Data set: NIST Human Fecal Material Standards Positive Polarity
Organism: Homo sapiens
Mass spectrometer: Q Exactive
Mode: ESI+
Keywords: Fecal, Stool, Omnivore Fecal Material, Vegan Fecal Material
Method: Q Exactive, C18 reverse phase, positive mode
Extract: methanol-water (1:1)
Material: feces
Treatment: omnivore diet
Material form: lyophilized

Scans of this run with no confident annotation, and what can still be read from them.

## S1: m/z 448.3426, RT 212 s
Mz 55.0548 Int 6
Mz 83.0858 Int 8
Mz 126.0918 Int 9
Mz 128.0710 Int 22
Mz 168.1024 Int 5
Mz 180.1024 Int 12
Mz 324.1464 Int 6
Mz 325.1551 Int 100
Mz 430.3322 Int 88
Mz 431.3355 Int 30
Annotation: Composition C27H46NO4+; not identified further.

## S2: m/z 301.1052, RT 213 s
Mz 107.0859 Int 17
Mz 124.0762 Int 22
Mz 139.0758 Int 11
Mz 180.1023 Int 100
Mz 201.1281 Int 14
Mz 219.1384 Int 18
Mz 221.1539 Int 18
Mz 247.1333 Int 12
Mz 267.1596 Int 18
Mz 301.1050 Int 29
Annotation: Tentative composition C15H18NaO5+. Another ion of the same compound would help confirm this. Some main peaks are unassigned, so the spectrum may be mixed.

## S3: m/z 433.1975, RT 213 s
Mz 124.0761 Int 6 C7H10NO+
Mz 166.0866 Int 13 C9H12NO2+
Mz 180.1024 Int 100 C10H14NO2+
Mz 181.1058 Int 10
Mz 216.1024 Int 6 C13H14NO2+
Mz 266.1027 Int 16 C13H16NO5+
Mz 290.1028 Int 5 C15H16NO5+
Mz 294.0977 Int 9 C14H16NO6+
Mz 303.1707 Int 21 C17H23N2O3+
Mz 308.1135 Int 15 C15H18NO6+
Annotation: Tentative composition C22H29N2O7+.

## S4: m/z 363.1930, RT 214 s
Mz 83.0857 Int 9 C6H11+
Mz 126.0918 Int 20 C7H12NO+
Mz 133.1016 Int 24 C10H13+
Mz 150.0918 Int 10 C9H12NO+
Mz 178.0867 Int 30 C10H12NO2+
Mz 180.1023 Int 66 C10H14NO2+
Mz 220.0971 Int 100 C12H14NO3+
Mz 221.1007 Int 13
Mz 238.1077 Int 45 C12H16NO4+
Mz 240.1234 Int 35 C12H18NO4+
Annotation: Tentative composition C19H27N2O5+. A better scan would help confirm this.

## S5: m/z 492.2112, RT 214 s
Mz 81.0703 Int 18 C6H9+
Mz 95.0859 Int 19 C7H11+
Mz 180.1024 Int 100 C10H14NO2+
Mz 181.1061 Int 19
Mz 217.0712 Int 38 C9H13O6+
Mz 323.1371 Int 21 C17H20N2NaO3+
Mz 367.1271 Int 89 C18H20N2NaO5+
Mz 368.1326 Int 31
Mz 414.3376 Int 32
Mz 492.2110 Int 94 C25H31N3NaO6+ precursor
Annotation: C25H31N3NaO6+; most likely C25H31N3O6 as [M+Na]+. No structure assigned.

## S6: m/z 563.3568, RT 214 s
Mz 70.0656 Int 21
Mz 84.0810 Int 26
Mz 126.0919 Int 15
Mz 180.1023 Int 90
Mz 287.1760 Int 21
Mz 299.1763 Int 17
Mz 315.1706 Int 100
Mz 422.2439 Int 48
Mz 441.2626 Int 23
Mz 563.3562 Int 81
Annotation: Small ions: 126.0919 C7H12NO+, 84.0810 C5H10N+, 70.0656 C4H8N+. Commonly read as 84.0810 (lysine or pipecolate immonium), 70.0656 (proline immonium), though other structures fit. Formula: undetermined. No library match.

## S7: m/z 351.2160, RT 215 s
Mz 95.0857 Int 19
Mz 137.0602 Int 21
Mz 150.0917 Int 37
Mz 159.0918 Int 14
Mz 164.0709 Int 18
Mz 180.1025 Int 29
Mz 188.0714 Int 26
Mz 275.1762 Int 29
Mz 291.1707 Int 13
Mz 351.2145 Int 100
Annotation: Small ions: 159.0918 C10H11N2+, 150.0917 C9H12NO+, 137.0602 C8H9O2+, 95.0857 C7H11+. Commonly read as 159.0918 (tryptophan immonium), though other structures fit. Formula: undetermined. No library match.

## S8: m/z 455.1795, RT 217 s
Mz 69.0703 Int 7 C5H9+
Mz 107.0494 Int 6 C7H7O+
Mz 107.0858 Int 6 C8H11+
Mz 121.1016 Int 6 C9H13+
Mz 180.1023 Int 16 C10H14NO2+
Mz 202.0844 Int 10 C10H13NNaO2+
Mz 311.1377 Int 12 C16H20N2NaO3+
Mz 327.1688 Int 16 C17H24N2NaO3+
Mz 355.1632 Int 6 C18H24N2NaO4+
Mz 455.1795 Int 100 C22H28N2NaO7+ precursor
Annotation: C22H28N2NaO7+; most likely C22H28N2O7 as [M+Na]+. No structure assigned.

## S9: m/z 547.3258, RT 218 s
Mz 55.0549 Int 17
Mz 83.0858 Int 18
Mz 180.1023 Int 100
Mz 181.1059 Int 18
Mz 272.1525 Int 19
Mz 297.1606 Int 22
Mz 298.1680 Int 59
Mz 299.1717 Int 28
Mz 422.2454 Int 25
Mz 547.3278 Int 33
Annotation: Small ions: 83.0858 C6H11+, 55.0549 C4H7+. Formula: undetermined. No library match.

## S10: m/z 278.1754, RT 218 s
Mz 69.0703 Int 3
Mz 86.0966 Int 100 C5H12N+
Mz 87.1000 Int 6
Mz 112.0760 Int 5 C6H10NO+
Mz 149.0601 Int 6 C9H9O2+
Mz 157.0499 Int 2
Mz 168.1387 Int 8 C10H18NO+
Mz 193.0867 Int 4 C11H13O3+ (loss of C5H11N)
Mz 260.1646 Int 2
Mz 278.1755 Int 66 C16H24NO3+ precursor
Annotation: [M+H]+ of C16H23NO3, probably O=C(CCCCc1ccc(O)c(O)c1)N1CCCCC1.
Candidates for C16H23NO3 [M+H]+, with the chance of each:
  O=C(CCCCc1ccc(O)c(O)c1)N1CCCCC1, p=80%
  other, p=20%

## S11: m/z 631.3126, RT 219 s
Mz 132.0425 Int 16 C6H7NNaO+
Mz 180.1024 Int 13 C10H14NO2+
Mz 202.0846 Int 55 C10H13NNaO2+
Mz 204.0637 Int 26 C9H11NNaO3+
Mz 205.0723 Int 8 C9H9N4O2+
Mz 299.1394 Int 7 C17H19N2O3+
Mz 325.1527 Int 24 C17H22N2NaO3+
Mz 329.1477 Int 100 C16H22N2NaO4+
Mz 329.1840 Int 7 C17H26N2NaO3+
Mz 330.1511 Int 21
Annotation: Tentative composition C33H44N4NaO7+.
Candidates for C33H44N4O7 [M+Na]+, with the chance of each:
  CCC1=C(C)C(Cc2[nH]c(Cc3[nH]c(CC4NC(=O)C(C)=C4CCO)c(C)c3CCC(=O)O)c(CCC(=O)O)c2C)NC1=O, p=25%
  other, p=75%

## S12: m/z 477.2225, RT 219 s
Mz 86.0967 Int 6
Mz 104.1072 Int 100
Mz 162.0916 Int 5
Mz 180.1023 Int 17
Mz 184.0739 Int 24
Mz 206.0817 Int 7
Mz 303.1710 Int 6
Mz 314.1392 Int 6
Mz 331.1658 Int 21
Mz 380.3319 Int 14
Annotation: Precursor loses C6H10O4 to 331.1658. Small ions: 104.1072 C5H14NO+, 86.0967 C5H12N+. Commonly read as 104.1072 (choline), though other structures fit. Formula: undetermined. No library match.

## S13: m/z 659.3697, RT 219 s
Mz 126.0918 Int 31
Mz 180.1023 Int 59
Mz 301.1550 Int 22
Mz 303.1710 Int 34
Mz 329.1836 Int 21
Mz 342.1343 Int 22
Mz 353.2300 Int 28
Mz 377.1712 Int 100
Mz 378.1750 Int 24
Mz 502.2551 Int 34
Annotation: Small ions: 126.0918 C7H12NO+. Formula: undetermined. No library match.

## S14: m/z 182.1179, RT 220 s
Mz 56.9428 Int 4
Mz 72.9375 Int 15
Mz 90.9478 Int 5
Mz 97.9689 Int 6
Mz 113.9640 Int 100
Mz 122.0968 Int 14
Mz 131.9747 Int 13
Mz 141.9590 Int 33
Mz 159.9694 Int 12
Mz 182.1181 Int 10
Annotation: Tentative composition C10H16NO2+. The call may need more than this one scan. Some main peaks are unassigned, so the spectrum may be mixed.

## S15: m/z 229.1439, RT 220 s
Mz 81.0702 Int 27 C6H9+
Mz 119.0859 Int 16 C9H11+
Mz 123.1171 Int 17 C9H15+
Mz 147.1172 Int 100 C11H15+ (loss of CH6O4)
Mz 157.1014 Int 16 C12H13+ (loss of H8O4)
Mz 165.1278 Int 47 C11H17O+ (loss of CH2O2 + H2O)
Mz 175.1122 Int 19 C12H15O+ (loss of 3 H2O)
Mz 211.1334 Int 15 C12H19O3+ (loss of H2O)
Mz 212.2015 Int 20
Mz 229.1438 Int 90 C12H21O4+ precursor
Annotation: Probably FA 12:2;O2, C12H20O4, as [M+H]+.

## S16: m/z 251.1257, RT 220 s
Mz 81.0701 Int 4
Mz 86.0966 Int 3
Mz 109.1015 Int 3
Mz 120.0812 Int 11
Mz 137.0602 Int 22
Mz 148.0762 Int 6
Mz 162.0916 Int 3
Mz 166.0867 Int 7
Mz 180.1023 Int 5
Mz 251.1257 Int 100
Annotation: Small ions: 120.0812 C8H10N+, 109.1015 C8H13+, 86.0966 C5H12N+, 81.0701 C6H9+. Commonly read as 120.0812 (phenylalanine immonium), though other structures fit. Formula: undetermined. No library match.

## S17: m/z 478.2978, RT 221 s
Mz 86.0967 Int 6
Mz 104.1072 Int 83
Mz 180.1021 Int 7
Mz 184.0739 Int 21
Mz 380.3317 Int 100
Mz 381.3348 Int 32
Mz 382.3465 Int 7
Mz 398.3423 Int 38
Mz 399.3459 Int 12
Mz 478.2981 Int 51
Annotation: Precursor loses SO3 to 398.3423. Small ions: 104.1072 C5H14NO+, 86.0967 C5H12N+. Commonly read as 104.1072 (choline), though other structures fit. Candidate ion formulas, none certain: C27H44NO4S+ (score 0.09, explains 81%). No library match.

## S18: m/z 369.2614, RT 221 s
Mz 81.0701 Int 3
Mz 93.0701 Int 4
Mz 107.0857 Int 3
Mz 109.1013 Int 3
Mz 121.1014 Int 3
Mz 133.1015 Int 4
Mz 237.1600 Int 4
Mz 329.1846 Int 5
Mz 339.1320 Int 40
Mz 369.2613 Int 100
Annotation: Small ions: 133.1015 C10H13+, 121.1014 C9H13+, 109.1013 C8H13+, 107.0857 C8H11+, 93.0701 C7H9+, 81.0701 C6H9+. Formula: undetermined. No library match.

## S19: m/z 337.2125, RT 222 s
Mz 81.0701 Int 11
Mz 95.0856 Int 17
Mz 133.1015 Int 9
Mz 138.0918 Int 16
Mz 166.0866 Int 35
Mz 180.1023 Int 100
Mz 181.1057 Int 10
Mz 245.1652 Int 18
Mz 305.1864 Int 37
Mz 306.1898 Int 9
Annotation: Precursor loses CH4O to 305.1864. Candidate ion formulas, none certain: C18H29N2O4+ (score 0.55, explains 88%). The first would be C18H28N2O4 as [M+H]+. Assuming C18H29N2O4+: fragments: 305.1864 C17H25N2O3+, 245.1652 C15H21N2O+, 180.1023 C10H14NO2+, 166.0866 C9H12NO2+, 138.0918 C8H12NO+, 133.1015 C10H13+, 95.0856 C7H11+, 81.0701 C6H9+. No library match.

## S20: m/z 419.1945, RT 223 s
Mz 146.0582 Int 2 C7H9NNaO+
Mz 147.0659 Int 9 C6H11O4+
Mz 188.0688 Int 14 C9H11NNaO2+
Mz 294.1104 Int 45 C16H17NNaO3+
Mz 295.1141 Int 8
Mz 295.1437 Int 4
Mz 296.1277 Int 2
Mz 313.1519 Int 1
Mz 327.1086 Int 1
Mz 419.1947 Int 100 C23H28N2NaO4+ precursor
Annotation: Tentative composition C23H28N2NaO4+.

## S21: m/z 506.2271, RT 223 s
Mz 81.0702 Int 19 C6H9+
Mz 107.0857 Int 19 C8H11+
Mz 146.0581 Int 19 C7H9NNaO+
Mz 180.1024 Int 36 C10H14NO2+
Mz 188.0689 Int 19 C9H11NNaO2+
Mz 202.0846 Int 100 C10H13NNaO2+
Mz 216.0638 Int 29 C10H11NNaO3+
Mz 313.1527 Int 78 C16H22N2NaO3+
Mz 337.1530 Int 25 C18H22N2NaO3+
Mz 506.2279 Int 99 C26H33N3NaO6+ precursor
Annotation: C26H33N3NaO6+; most likely C26H33N3O6 as [M+Na]+. No structure assigned. Another ion of the same compound would help confirm this.

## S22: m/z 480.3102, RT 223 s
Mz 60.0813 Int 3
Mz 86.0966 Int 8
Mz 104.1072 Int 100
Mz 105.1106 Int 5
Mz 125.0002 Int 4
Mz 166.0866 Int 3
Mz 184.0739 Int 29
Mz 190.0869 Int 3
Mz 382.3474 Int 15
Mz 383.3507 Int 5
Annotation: Small ions: 104.1072 C5H14NO+, 86.0966 C5H12N+. Commonly read as 104.1072 (choline), though other structures fit. Formula: undetermined. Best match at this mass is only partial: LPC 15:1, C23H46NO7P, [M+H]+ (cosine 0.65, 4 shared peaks).

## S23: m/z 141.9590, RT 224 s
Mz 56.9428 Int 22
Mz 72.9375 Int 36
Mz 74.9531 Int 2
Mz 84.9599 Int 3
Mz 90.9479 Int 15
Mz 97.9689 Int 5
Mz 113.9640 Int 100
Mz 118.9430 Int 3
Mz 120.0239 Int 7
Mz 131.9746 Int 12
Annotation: Reads as inorganic or metal-containing ion.

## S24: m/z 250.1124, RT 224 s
Mz 69.0703 Int 13 C5H9+
Mz 125.0601 Int 7
Mz 134.0466 Int 3
Mz 158.0602 Int 2
Mz 165.0232 Int 2
Mz 182.0501 Int 100 C6H8N5S+ (loss of C5H8)
Mz 183.0538 Int 7
Mz 184.0454 Int 2
Mz 194.0502 Int 17 C7H8N5S+ (loss of C4H8)
Mz 250.1124 Int 52 C11H16N5S+ precursor
Annotation: Tentatively N-(3-methylbut-2-enyl)-2-methylsulfanyl-7H-purin-6-amine, CSc1nc(NCC=C(C)C)c2[nH]cnc2n1 (C11H15N5S, [M+H]+).
Candidates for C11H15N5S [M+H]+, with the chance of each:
  N-(3-methylbut-2-enyl)-2-methylsulfanyl-7H-purin-6-amine, CSc1nc(NCC=C(C)C)c2[nH]cnc2n1, p=62%
  other, p=38%

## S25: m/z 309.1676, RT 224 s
Mz 81.0701 Int 6 C6H9+
Mz 93.0700 Int 4 C7H9+
Mz 95.0857 Int 5 C7H11+
Mz 109.1014 Int 5 C8H13+
Mz 121.1016 Int 4 C9H13+
Mz 133.1015 Int 4 C10H13+
Mz 144.0812 Int 5
Mz 275.2009 Int 10
Mz 293.2113 Int 11
Mz 309.1676 Int 100 C15H26NaO5+ precursor
Annotation: Tentative composition C15H26NaO5+.

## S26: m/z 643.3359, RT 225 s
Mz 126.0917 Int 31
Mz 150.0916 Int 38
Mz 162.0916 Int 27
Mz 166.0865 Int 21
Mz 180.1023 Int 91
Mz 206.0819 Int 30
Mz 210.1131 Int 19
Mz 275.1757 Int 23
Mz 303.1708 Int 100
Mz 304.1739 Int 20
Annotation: Small ions: 150.0916 C9H12NO+, 126.0917 C7H12NO+. Formula: undetermined. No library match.

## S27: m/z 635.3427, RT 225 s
Mz 148.0736 Int 20 C7H11NNaO+
Mz 180.1024 Int 100 C10H14NO2+
Mz 202.0845 Int 52 C10H13NNaO2+
Mz 204.0637 Int 19 C9H11NNaO3+
Mz 206.0794 Int 23 C9H13NNaO3+
Mz 303.1710 Int 24 C17H23N2O3+
Mz 327.1681 Int 15
Mz 331.1635 Int 99 C16H24N2NaO4+
Mz 332.1669 Int 21
Mz 347.1606 Int 21 C18H23N2O5+
Annotation: Tentative composition C33H48N4NaO7+. A better scan would help confirm this.

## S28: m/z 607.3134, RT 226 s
Mz 180.1024 Int 100 C10H14NO2+
Mz 287.1395 Int 12 C16H19N2O3+
Mz 299.1395 Int 20 C17H19N2O3+
Mz 301.1554 Int 18 C17H21N2O3+
Mz 303.1708 Int 38 C17H23N2O3+
Mz 305.1500 Int 14 C16H21N2O4+
Mz 346.1920 Int 11 C22H24N3O+
Mz 348.2078 Int 16 C22H26N3O+
Mz 464.2185 Int 23 C26H30N3O5+
Mz 465.2249 Int 18
Annotation: Tentative composition C33H43N4O7+.

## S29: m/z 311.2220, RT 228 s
Mz 81.0702 Int 41 C6H9+
Mz 83.0858 Int 32 C6H11+
Mz 93.0700 Int 26 C7H9+
Mz 95.0856 Int 35 C7H11+
Mz 107.0495 Int 42 C7H7O+
Mz 107.0858 Int 35 C8H11+
Mz 126.0918 Int 57
Mz 212.1286 Int 100
Mz 275.2010 Int 40 C18H27O2+ (loss of 2 H2O)
Mz 293.2118 Int 49 C18H29O3+ (loss of H2O)
Annotation: Composition C18H31O4+; not identified further.

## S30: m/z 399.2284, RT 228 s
Mz 107.0494 Int 31 C7H7O+
Mz 108.0810 Int 14 C7H10N+
Mz 126.0917 Int 3
Mz 150.0917 Int 14 C9H12NO+
Mz 168.1022 Int 100 C9H14NO2+
Mz 169.1056 Int 10
Mz 274.1441 Int 13 C16H20NO3+
Mz 275.1757 Int 14 C16H23N2O2+
Mz 293.1863 Int 35 C16H25N2O3+
Mz 294.1898 Int 7
Annotation: C23H31N2O4+; most likely C23H30N2O4 as [M+H]+. No structure assigned.
